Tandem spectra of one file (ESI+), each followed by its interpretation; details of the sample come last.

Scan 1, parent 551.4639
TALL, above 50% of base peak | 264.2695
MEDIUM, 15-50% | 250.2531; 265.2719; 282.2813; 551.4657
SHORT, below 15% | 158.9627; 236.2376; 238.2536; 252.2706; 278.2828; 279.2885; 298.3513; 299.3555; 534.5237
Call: Tentative formulas, best first: C29H63N2O7+, score 0.10. tR 11.0 min.

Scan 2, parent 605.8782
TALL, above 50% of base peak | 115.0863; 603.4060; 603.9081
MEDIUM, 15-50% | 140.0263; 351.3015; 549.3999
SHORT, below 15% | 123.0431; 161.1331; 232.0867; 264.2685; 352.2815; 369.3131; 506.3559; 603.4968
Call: Low-mass fragments fit 161.1331 C12H17+, 115.0863 C5H11N2O+. tR 9.0 min.

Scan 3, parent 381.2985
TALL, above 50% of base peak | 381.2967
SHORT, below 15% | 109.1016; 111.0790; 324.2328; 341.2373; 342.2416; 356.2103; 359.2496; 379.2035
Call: Composition C21H42NaO4+; not identified further. This ion alone may not settle the call. tR 8.5 min.

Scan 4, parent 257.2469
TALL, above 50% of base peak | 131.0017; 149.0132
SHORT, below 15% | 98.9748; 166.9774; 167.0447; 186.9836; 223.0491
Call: Ion formula probably C16H33O2+. Some main peaks are unassigned, so the spectrum may be mixed. tR 5.9 min.

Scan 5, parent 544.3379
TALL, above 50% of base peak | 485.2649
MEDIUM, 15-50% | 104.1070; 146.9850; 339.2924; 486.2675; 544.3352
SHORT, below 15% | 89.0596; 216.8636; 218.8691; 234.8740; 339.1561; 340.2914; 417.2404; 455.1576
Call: C26H52NNaO7P+; most likely C26H52NO7P as [M+Na]+. No structure assigned. Class: Glycerophospholipids. Confidence 0.95. tR 6.8 min.
Annotated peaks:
- 104.1070 C5H14NO+
- 146.9850 C4H4O4P+
- 339.2924 C21H39O3+
- 485.2649 C23H43NaO7P+ (loss of C3H9N)
- 544.3352 C26H52NNaO7P+ (precursor)

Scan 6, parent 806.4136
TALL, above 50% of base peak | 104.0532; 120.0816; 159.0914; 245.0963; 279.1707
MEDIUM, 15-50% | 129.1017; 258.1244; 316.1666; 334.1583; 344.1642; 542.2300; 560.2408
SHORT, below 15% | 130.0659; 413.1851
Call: Ion formula probably C46H56N5O8+. Confidence 0.54. tR 5.4 min.
Annotated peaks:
- 120.0816 C8H10N+
- 130.0659 C9H8N+
- 159.0914 C10H11N2+
- 245.0963 C18H13O+
- 258.1244 C14H16N3O2+
- 279.1707 C15H23N2O3+
- 316.1666 C17H22N3O3+
- 560.2408 C31H34N3O7+

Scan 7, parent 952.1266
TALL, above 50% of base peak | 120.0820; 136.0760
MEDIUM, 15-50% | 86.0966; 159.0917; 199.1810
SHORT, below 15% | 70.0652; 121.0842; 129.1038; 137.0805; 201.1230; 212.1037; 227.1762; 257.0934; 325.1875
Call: Low-mass fragments fit 159.0917 C10H11N2+, 129.1038 C6H13N2O+, 120.0820 C8H10N+, 86.0966 C5H12N+, 70.0652 C4H8N+. Commonly read as 159.0917 (tryptophan immonium), 120.0820 (phenylalanine immonium), 86.0966 (leucine or isoleucine immonium), though other structures fit. tR 5.6 min.

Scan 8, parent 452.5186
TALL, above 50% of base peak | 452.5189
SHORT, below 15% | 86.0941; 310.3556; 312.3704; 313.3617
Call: Ion formula probably C31H66N+. tR 8.7 min.

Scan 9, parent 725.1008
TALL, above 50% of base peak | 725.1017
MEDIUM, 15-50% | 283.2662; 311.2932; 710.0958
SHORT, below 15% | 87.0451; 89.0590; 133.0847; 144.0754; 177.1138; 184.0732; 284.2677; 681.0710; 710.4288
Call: Low-mass fragments fit 89.0590 C4H9O2+, 87.0451 C4H7O2+. Commonly read as 89.0590 (polyethylene glycol unit), though other structures fit. tR 7.8 min.

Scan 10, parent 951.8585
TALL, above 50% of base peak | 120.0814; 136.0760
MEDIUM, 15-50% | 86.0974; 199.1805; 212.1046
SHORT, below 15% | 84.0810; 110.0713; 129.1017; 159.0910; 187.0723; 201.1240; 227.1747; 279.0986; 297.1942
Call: Low-mass fragments fit 120.0814 C8H10N+, 86.0974 C5H12N+, 84.0810 C5H10N+. Commonly read as 120.0814 (phenylalanine immonium), 86.0974 (leucine or isoleucine immonium), though other structures fit. tR 5.3 min.

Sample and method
Sample origin: Homo sapiens
Instrument: maXis
Sample metadata: extract: methanol; time: time point 3; material: saliva; method: Vials
Dataset: SEED - Saliva Metabolomics
